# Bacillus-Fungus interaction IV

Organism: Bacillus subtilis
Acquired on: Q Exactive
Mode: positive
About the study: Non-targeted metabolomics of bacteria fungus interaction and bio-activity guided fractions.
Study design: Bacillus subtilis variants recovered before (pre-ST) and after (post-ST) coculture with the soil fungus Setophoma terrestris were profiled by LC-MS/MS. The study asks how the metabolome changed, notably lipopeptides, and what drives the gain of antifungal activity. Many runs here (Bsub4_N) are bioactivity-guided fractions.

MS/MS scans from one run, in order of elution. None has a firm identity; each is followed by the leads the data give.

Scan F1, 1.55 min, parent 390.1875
main peaks (over 15%): 84.0446 [C4H6NO+]	86.0966 [C5H12N+]	102.0551 [C4H8NO2+]	132.1021 [C6H14NO2+]	167.0818 [C8H11N2O2+]	195.0767 [C9H11N2O3+]	213.0873 [C9H13N2O4+]	231.0980 [C9H15N2O5+]	241.0823 [C10H13N2O5+]	243.1343 [C11H19N2O4+]. other peaks (up to 15%): 84.0810 [C5H10N+]	110.0715 [C5H8N3+]	129.0660 [C5H9N2O2+]	129.1024 [C6H13N2O+]	130.0500 [C5H8NO3+]	130.1062	168.0656 [C8H10NO3+]	186.0765	197.1287 [C10H17N2O2+]	257.1403	259.0924 [C10H15N2O6+]	261.1439	285.1351	354.1669 [C16H24N3O6+]	372.1771.
Identity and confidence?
[M+H]+ of C16H27N3O8; a weak lead is Glu-Glu-Leu, CC(C)CC(NC(=O)C(CCC(=O)O)NC(=O)C(N)CCC(=O)O)C(=O)O or something close to it. Likely class: Polypeptides.
Possible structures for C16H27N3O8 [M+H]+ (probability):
  Glu-Glu-Leu, CC(C)CC(NC(=O)C(CCC(=O)O)NC(=O)C(N)CCC(=O)O)C(=O)O (34%)
  Glu-Glu-Ile, CCC(C)C(NC(=O)C(CCC(=O)O)NC(=O)C(N)CCC(=O)O)C(=O)O (10%)
  none of these (56%)

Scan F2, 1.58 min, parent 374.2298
main peaks (over 15%): 86.0966 [C5H12N+]	199.1807 [C11H23N2O+]	227.1757 [C12H23N2O2+]. other peaks (up to 15%): 84.0445	84.0809 [C5H10N+]	87.0999	102.0552	129.1025 [C6H13N2O+]	130.0501 [C5H8NO3+]	147.0768	147.1132	148.0607 [C5H10NO4+]	157.0612	175.0718	200.1836	203.0667	261.1445 [C11H21N2O5+]	331.2100.
Identity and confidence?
[M+H]+ of C17H31N3O6; a weak lead is Ile-Ile-Glu, CCC(C)C(N)C(=O)NC(C(=O)NC(CCC(=O)O)C(=O)O)C(C)CC or something close to it.
Possible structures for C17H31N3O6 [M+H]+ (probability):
  Ile-Ile-Glu, CCC(C)C(N)C(=O)NC(C(=O)NC(CCC(=O)O)C(=O)O)C(C)CC (16%)
  Leu-Leu-Glu, CC(C)CC(N)C(=O)NC(CC(C)C)C(=O)NC(CCC(=O)O)C(=O)O (10%)
  Ile-Leu-Glu, CCC(C)C(N)C(=O)NC(CC(C)C)C(=O)NC(CCC(=O)O)C(=O)O (7%)
  Leu-Ile-Glu, CCC(C)C(NC(=O)C(N)CC(C)C)C(=O)NC(CCC(=O)O)C(=O)O (5%)
  none of these (62%)

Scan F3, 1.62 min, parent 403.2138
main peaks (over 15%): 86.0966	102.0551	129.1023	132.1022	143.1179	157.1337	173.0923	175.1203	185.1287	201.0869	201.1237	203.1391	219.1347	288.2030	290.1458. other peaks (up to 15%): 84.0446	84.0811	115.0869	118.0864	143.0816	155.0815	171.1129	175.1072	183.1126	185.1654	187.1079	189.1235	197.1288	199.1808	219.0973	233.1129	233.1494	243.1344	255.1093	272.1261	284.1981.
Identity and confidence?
Small ions: 173.0923 C7H13N2O3+, 171.1129 C8H15N2O2+, 157.1337 C8H17N2O+, 155.0815 C7H11N2O2+, 143.1179 C7H15N2O+, 143.0816 C6H11N2O2+, 132.1022 C6H14NO2+, 129.1023 C6H13N2O+, 118.0864 C5H12NO2+, 115.0869 C5H11N2O+, 102.0551 C4H8NO2+, 86.0966 C5H12N+, 84.0811 C5H10N+, 84.0446 C4H6NO+. Formula: undetermined. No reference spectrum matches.

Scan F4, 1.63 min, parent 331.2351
main peaks (over 15%): 84.0810 [C5H10N+]	129.1023 [C6H13N2O+]	331.2362 [C15H31N4O4+ precursor]. other peaks (up to 15%): 84.0446	86.0966 [C5H12N+]	101.1076	130.0863	147.1127 [C6H15N2O2+]	155.1184 [C8H15N2O+]	183.1129 [C9H15N2O2+]	199.1078	200.1394 [C9H18N3O2+]	218.1504 [C9H20N3O3+]	229.1553	230.1581	260.1971 [C12H26N3O3+].
What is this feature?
Ion C15H31N4O4+, likely [M+H]+ of C15H30N4O4; structure open.
Possible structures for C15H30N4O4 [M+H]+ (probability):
  Ile-Lys-Ala, CCC(C)C(N)C(=O)NC(CCCCN)C(=O)NC(C)C(=O)O (10%)
  Leu-Lys-Ala, CC(C)CC(N)C(=O)NC(CCCCN)C(=O)NC(C)C(=O)O (3%)
  none of these (87%)

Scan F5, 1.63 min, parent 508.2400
main peaks (over 15%): 120.0808 [C8H10N+]	155.0816 [C7H11N2O2+]	159.0766 [C6H11N2O3+]	256.1296 [C11H18N3O4+]	274.1400 [C11H20N3O5+]. other peaks (up to 15%): 86.0966	116.0707	127.0865 [C6H11N2O+]	129.1026	136.0761 [C8H10NO+]	157.0978	162.0915 [C10H12NO+]	173.0924	177.0874 [C6H13N2O4+]	207.1136 [C11H15N2O2+]	230.1138	235.1086	245.1134 [C10H17N2O5+]	246.1157	256.1027	310.1748	407.2266	446.2739	472.2211	490.2352.
Identity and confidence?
Ion C23H34N5O8+, likely [M+H]+ of C23H33N5O8; structure open. A better scan would help confirm this.
Possible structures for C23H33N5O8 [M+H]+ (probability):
  CC(N)C(=O)N1CCCC1C(=O)NC(CO)C(=O)NC(Cc1ccccc1)C(=O)NC(CO)C(=O)O (in silico) (14%)
  none of these (86%)

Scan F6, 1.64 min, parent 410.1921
main peaks (over 15%): 102.0551 [C4H8NO2+]	136.0759 [C8H10NO+]	182.0814 [C9H12NO3+]	201.1235 [C9H17N2O3+]	229.1187 [C10H17N2O4+]	247.1074 [C13H15N2O3+]	293.1134 [C14H17N2O5+]. other peaks (up to 15%): 84.0446 [C4H6NO+]	84.0810 [C5H10N+]	86.0965 [C5H12N+]	120.0804 [C8H10N+]	121.0842	129.1026	143.1180	153.0663	156.1028	165.0550 [C9H9O3+]	166.0863 [C9H12NO2+]	183.1139 [C9H15N2O2+]	202.0876	311.1263	329.1327	410.1974 [C19H28N3O7+ precursor].
What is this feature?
[M+H]+ of C19H27N3O7; a weak lead is Glu-Val-Tyr, CC(C)C(NC(=O)C(N)CCC(=O)O)C(=O)NC(Cc1ccc(O)cc1)C(=O)O or something close to it.
Possible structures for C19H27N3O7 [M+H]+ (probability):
  Val-Glu-Tyr, CC(C)C(N)C(=O)NC(CCC(=O)O)C(=O)NC(Cc1ccc(O)cc1)C(=O)O (27%)
  Glu-Val-Tyr, CC(C)C(NC(=O)C(N)CCC(=O)O)C(=O)NC(Cc1ccc(O)cc1)C(=O)O (7%)
  none of these (66%)

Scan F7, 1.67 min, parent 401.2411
main peaks (over 15%): 86.0966 [C5H12N+]	217.1186 [C9H17N2O4+]. other peaks (up to 15%): 116.0706	157.1339 [C8H17N2O+]	175.1190 [C6H15N4O2+]	185.1285	199.1075 [C9H15N2O3+]	199.1807	229.1552	262.0902	280.1005.
Identity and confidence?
Ion C18H33N4O6+, likely [M+H]+ of C18H32N4O6; structure open.
Possible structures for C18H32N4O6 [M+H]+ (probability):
  CCC(C)C(NC(=O)C(C)N)C(=O)N1CCCC1C(=O)NC(C(=O)O)C(C)O (in silico) (9%)
  CC(C)CC(NC(=O)C(C)N)C(=O)N1CCCC1C(=O)NC(C(=O)O)C(C)O (in silico) (8%)
  Ala-Leu-Thr-Pro, CC(C)CC(NC(=O)C(C)N)C(=O)NC(C(=O)N1CCCC1C(=O)O)C(C)O (3%)
  none of these (80%)

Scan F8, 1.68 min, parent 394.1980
main peaks (over 15%): 120.0809 [C8H10N+]	219.1496 [C13H19N2O+]	247.1463. other peaks (up to 15%): 84.0446	130.0497	148.0605 [C5H10NO4+]	295.1286 [C14H19N2O5+].
Best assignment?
Likely Val-Phe-Glu, CC(C)C(N)C(=O)NC(Cc1ccccc1)C(=O)NC(CCC(=O)O)C(=O)O or a close isomer (C19H27N3O6, [M+H]+). Likely class: Polypeptides.
Possible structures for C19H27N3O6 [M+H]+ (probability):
  Val-Phe-Glu, CC(C)C(N)C(=O)NC(Cc1ccccc1)C(=O)NC(CCC(=O)O)C(=O)O (70%)
  Phe-Val-Glu, CC(C)C(NC(=O)C(N)Cc1ccccc1)C(=O)NC(CCC(=O)O)C(=O)O (4%)
  none of these (26%)
